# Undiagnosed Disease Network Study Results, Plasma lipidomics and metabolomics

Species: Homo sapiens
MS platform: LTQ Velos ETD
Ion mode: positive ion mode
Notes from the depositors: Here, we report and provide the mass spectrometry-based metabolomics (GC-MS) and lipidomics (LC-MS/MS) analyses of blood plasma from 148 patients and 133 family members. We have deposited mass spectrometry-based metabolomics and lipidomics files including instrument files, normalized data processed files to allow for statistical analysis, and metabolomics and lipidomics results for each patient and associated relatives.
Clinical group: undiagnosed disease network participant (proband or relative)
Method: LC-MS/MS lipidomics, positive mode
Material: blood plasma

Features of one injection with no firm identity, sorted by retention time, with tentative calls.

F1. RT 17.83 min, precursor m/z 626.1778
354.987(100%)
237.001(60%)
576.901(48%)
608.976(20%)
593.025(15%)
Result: Reads as siloxane background ion. A better scan would help confirm this.

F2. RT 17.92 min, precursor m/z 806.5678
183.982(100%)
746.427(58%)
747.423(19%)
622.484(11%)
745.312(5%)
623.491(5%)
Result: Ion formula probably C46H81NO8P+. A better scan would help confirm this. Some main peaks are unassigned, so the spectrum may be mixed.

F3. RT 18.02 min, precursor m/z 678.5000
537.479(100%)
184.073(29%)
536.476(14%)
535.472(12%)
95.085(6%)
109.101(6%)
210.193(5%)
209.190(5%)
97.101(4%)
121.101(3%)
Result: Ion formula probably C44H69ClNO2+. A better scan would help confirm this.

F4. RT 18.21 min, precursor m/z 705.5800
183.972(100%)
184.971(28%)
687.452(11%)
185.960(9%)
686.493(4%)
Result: Ion formula probably C40H82O7P+. A better scan would help confirm this. Some main peaks are unassigned, so the spectrum may be mixed.

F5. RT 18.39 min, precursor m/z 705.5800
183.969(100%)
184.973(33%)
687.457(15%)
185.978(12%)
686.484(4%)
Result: Ion formula probably C40H82O7P+. A better scan would help confirm this. Some main peaks are unassigned, so the spectrum may be mixed.

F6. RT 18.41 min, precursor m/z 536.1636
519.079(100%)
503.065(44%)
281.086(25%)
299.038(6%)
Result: Reads as siloxane background ion. A better scan would help confirm this.

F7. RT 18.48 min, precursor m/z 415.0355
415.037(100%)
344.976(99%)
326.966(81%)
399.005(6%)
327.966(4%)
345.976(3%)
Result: Reads as inorganic or metal-containing ion.

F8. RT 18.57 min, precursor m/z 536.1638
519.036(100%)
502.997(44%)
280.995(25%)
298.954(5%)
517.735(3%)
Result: Reads as siloxane background ion. A better scan would help confirm this.

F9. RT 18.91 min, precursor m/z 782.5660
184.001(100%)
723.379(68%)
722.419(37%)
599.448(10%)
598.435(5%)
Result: Ion formula probably C44H81NO8P+. A better scan would help confirm this. Some main peaks are unassigned, so the spectrum may be mixed.

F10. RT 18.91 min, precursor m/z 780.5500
597.485(100%)
146.982(68%) <C2H5NaO4P+>
721.479(67%) <C39H71NaO8P+ loss of C3H9N>
780.555(34%) <precursor>
575.502(34%)
657.973(8%)
248.076(7%)
348.721(6%)
132.851(6%)
707.674(6%)
590.470(6%) <C36H65NO3P+>
176.811(6%)
147.171(6%)
307.975(5%)
Result: Likely formula C42H80NO8P ([M+Na]+, ion C42H80NNaO8P+). Likely class: Glycerophospholipids.

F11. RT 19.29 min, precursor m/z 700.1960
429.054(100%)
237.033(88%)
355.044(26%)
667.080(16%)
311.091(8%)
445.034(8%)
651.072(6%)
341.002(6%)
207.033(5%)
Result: Reads as siloxane background ion. A better scan would help confirm this.

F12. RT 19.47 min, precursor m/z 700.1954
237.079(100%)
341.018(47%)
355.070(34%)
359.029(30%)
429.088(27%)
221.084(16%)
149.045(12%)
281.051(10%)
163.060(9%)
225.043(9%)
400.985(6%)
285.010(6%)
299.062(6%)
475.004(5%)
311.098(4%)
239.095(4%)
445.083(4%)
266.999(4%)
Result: Reads as siloxane background ion.

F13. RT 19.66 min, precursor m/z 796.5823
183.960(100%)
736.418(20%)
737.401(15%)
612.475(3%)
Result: Ion formula probably C45H83NO8P+. A better scan would help confirm this. Some main peaks are unassigned, so the spectrum may be mixed.

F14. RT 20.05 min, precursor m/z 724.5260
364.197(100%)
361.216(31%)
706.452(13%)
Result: Ion formula probably C41H75NO7P+. A better scan would help confirm this.

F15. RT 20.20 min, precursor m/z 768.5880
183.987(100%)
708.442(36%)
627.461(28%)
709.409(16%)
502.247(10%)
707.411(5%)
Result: Ion formula probably C44H83NO7P+. A better scan would help confirm this.
